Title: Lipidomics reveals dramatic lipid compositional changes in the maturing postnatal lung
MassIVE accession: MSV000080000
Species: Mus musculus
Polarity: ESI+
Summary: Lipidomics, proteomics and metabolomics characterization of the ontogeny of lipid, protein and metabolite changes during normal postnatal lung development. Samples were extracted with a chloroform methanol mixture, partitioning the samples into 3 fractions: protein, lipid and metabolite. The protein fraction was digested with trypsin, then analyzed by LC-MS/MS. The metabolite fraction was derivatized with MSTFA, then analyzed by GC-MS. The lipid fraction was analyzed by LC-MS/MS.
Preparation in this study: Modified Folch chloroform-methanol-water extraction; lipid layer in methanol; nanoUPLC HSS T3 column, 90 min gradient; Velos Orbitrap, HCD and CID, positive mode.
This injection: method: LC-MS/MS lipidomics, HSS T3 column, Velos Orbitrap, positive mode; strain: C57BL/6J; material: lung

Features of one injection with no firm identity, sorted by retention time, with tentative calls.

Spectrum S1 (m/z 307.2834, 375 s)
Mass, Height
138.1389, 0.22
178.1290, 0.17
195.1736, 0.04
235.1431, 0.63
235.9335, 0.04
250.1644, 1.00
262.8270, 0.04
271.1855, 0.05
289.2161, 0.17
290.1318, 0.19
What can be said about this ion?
The ion is C18H35N4+. A better scan would help confirm this. Some main peaks are unassigned, so the spectrum may be mixed.

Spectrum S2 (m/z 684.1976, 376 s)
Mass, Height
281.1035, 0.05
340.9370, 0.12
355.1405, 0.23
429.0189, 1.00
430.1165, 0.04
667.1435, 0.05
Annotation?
Reads as siloxane background ion. A better scan would help confirm this.

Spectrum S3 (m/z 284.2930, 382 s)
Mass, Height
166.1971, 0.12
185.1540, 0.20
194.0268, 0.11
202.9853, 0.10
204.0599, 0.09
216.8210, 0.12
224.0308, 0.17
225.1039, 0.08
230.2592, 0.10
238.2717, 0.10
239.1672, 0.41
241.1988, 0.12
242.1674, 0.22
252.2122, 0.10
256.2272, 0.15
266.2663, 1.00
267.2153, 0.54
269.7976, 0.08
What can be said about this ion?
Best ion formula, uncertain: C18H38NO+. Some main peaks are unassigned, so the spectrum may be mixed.

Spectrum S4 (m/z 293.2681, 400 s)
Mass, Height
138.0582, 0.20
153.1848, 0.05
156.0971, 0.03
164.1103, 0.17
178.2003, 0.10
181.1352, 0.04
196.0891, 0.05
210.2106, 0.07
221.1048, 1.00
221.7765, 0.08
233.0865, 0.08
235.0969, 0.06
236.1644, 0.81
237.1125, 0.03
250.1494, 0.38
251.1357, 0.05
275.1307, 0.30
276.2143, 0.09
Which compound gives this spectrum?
The ion is C17H33N4+. A better scan would help confirm this. Some main peaks are unassigned, so the spectrum may be mixed.

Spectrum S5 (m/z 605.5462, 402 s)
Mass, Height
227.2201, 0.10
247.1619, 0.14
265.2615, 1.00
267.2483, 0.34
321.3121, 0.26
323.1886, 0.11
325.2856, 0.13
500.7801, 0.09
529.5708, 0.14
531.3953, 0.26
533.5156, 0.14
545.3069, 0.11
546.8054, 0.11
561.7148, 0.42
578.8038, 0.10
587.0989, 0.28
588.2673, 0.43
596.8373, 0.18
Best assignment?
The ion is C39H73O4+. A better scan would help confirm this. Some main peaks are unassigned, so the spectrum may be mixed.

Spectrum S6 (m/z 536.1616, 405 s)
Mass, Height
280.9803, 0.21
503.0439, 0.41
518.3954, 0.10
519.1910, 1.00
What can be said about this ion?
Reads as siloxane background ion. A better scan would help confirm this.

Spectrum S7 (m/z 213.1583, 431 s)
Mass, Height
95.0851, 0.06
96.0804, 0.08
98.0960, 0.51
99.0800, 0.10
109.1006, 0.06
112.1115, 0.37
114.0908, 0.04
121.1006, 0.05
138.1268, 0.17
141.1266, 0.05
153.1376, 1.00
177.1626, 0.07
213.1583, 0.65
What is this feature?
Ion C11H21N2O2+, likely [M+H]+ of C11H20N2O2; structure open.
Peak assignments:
- 213.1583 = C11H21N2O2+ precursor
- 153.1376 = C9H17N2+ (loss of C2H4O2)
- 141.1266 = C9H17O+ (loss of C2H4N2O)
- 138.1268 = C9H16N+ (loss of C2H5NO2)
- 121.1006 = C9H13+ (loss of C2H8N2O2)
- 112.1115 = C7H14N+ (loss of C4H7NO2)
- 109.1006 = C8H13+ (loss of C3H8N2O2)
- 99.0800 = C6H11O+ (loss of C5H10N2O)
- 98.0960 = C6H12N+ (loss of C5H9NO2)
- 96.0804 = C6H10N+ (loss of C5H11NO2)
- 95.0851 = C7H11+ (loss of C4H10N2O2)

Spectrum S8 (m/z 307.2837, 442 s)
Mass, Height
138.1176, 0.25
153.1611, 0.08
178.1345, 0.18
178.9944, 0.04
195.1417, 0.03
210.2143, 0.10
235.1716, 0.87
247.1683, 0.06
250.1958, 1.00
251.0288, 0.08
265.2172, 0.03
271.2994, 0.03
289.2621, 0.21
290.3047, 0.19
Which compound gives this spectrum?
The ion is C18H35N4+. A better scan would help confirm this. Some main peaks are unassigned, so the spectrum may be mixed.

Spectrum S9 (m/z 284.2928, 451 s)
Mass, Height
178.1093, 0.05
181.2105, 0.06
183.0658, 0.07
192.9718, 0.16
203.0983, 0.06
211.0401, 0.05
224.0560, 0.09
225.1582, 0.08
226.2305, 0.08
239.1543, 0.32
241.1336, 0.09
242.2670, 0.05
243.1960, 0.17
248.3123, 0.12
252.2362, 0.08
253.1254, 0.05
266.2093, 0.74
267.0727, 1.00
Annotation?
Best ion formula, uncertain: C18H38NO+. Some main peaks are unassigned, so the spectrum may be mixed.

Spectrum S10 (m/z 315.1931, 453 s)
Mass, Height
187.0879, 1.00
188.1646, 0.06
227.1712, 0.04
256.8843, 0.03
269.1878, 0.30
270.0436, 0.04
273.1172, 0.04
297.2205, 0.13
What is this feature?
The ion is C20H27O3+. A better scan would help confirm this. Some main peaks are unassigned, so the spectrum may be mixed.

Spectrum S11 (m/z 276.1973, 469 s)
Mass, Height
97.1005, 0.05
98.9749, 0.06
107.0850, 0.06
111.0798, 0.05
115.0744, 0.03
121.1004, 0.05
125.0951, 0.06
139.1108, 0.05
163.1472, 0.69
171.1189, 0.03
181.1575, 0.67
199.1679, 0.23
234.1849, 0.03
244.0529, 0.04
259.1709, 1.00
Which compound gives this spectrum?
Precursor loses NH3 to 259.1709. Candidate ion formulas, none certain: C14H30NO2S+ (90% of fragment height). The first would be C14H29NO2S as [M+H]+. Under C14H30NO2S+: assigned ions: 259.1709 C14H27O2S+, 199.1679 C12H23O2+, 181.1575 C12H21O+, 163.1472 C12H19+, 139.1108 C9H15O+, 125.0951 C8H13O+, 121.1004 C9H13+, 111.0798 C7H11O+, 107.0850 C8H11+, 97.1005 C7H13+.

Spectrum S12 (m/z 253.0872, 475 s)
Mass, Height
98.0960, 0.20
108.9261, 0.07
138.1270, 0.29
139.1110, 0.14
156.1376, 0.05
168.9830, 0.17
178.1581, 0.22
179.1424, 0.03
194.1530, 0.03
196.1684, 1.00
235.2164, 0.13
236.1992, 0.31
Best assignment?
Small ions: 139.1110 C9H15O+.

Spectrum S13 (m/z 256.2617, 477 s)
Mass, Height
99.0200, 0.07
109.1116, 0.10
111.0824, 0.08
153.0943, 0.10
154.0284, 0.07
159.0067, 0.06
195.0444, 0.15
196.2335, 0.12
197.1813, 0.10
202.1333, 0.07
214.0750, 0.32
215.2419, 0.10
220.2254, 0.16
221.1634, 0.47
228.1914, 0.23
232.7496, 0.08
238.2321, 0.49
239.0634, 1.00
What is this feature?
Best ion formula, uncertain: C16H34NO+. Some main peaks are unassigned, so the spectrum may be mixed.

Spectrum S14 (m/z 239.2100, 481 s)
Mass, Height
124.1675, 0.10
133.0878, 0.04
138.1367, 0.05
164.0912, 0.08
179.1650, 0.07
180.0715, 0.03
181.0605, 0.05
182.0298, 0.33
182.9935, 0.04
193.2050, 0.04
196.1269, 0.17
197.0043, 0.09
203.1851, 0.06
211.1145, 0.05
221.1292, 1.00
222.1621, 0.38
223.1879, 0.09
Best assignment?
The ion is C14H27N2O+. A better scan would help confirm this. Some main peaks are unassigned, so the spectrum may be mixed.

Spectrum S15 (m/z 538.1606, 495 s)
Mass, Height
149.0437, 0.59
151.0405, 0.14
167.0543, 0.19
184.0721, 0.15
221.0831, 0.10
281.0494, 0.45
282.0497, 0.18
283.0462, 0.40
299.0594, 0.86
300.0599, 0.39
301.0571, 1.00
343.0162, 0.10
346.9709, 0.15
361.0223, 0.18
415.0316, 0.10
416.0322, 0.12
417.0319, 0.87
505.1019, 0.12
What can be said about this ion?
Small ions: 149.0437 C5H9O5+.

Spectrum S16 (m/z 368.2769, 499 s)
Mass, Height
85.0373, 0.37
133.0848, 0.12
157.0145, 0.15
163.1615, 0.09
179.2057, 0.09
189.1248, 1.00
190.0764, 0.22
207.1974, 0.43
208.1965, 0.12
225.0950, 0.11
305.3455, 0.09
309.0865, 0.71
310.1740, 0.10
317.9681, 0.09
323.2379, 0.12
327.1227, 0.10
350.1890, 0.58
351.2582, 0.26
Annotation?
Best ion formula, uncertain: C21H38NO4+. Some main peaks are unassigned, so the spectrum may be mixed.

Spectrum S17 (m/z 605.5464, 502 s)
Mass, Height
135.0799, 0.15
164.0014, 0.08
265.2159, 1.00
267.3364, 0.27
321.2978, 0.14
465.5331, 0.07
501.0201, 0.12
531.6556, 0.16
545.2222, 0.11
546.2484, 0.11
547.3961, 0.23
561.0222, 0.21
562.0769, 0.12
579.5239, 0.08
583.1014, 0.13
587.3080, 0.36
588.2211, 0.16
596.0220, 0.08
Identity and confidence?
The ion is C39H73O4+. A better scan would help confirm this. Some main peaks are unassigned, so the spectrum may be mixed.

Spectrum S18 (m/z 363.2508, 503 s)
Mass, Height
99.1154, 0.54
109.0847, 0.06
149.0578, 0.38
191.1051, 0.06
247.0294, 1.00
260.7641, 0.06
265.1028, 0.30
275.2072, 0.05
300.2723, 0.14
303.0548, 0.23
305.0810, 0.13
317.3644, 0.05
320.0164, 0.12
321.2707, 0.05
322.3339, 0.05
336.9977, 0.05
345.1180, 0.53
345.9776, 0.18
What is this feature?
Best ion formula, uncertain: C22H35O4+. A better scan would help confirm this. Some main peaks are unassigned, so the spectrum may be mixed.

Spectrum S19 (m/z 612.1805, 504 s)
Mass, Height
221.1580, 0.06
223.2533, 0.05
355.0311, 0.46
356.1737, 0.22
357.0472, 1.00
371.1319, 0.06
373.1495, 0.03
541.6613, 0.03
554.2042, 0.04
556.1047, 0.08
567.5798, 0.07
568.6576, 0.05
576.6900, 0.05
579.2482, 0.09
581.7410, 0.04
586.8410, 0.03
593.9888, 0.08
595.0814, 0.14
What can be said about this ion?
Candidate ion formulas, none certain: C34H30NO10+ (42% of fragment height).

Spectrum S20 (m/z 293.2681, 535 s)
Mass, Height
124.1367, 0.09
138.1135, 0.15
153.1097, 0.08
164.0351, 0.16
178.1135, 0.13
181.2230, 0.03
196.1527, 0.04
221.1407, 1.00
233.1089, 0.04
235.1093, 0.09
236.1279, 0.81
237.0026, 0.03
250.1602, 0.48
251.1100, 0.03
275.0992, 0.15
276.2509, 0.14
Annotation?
The ion is C17H33N4+. A better scan would help confirm this. Some main peaks are unassigned, so the spectrum may be mixed.

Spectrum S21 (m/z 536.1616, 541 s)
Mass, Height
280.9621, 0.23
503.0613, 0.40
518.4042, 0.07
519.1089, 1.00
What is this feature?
Reads as siloxane background ion. A better scan would help confirm this.

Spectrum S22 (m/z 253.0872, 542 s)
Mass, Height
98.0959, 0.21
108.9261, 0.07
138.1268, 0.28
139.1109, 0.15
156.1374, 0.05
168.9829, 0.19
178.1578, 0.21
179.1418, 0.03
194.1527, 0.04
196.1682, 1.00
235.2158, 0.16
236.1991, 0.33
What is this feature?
Small ions: 139.1109 C9H15O+.

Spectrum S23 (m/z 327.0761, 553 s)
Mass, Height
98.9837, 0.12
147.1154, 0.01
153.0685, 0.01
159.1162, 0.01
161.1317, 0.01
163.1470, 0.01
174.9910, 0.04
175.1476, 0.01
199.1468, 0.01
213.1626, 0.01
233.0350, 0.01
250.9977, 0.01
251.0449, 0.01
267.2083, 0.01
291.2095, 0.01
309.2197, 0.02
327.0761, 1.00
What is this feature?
No annotation.

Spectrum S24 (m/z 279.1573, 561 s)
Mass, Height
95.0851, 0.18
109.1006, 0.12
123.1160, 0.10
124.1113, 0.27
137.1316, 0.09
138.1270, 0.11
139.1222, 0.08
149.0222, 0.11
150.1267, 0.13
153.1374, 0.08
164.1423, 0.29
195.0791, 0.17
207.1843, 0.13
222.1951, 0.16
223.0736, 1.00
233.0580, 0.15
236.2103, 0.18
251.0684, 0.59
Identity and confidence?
Best ion formula, uncertain: C16H23O4+. A better scan would help confirm this. Some main peaks are unassigned, so the spectrum may be mixed.

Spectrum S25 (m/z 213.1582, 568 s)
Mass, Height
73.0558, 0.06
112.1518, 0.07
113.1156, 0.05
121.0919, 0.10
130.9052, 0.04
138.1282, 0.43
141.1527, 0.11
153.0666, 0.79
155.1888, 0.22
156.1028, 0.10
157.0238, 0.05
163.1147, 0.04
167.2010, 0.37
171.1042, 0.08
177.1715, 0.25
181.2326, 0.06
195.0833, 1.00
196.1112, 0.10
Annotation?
Best ion formula, uncertain: C11H21N2O2+. Some main peaks are unassigned, so the spectrum may be mixed.
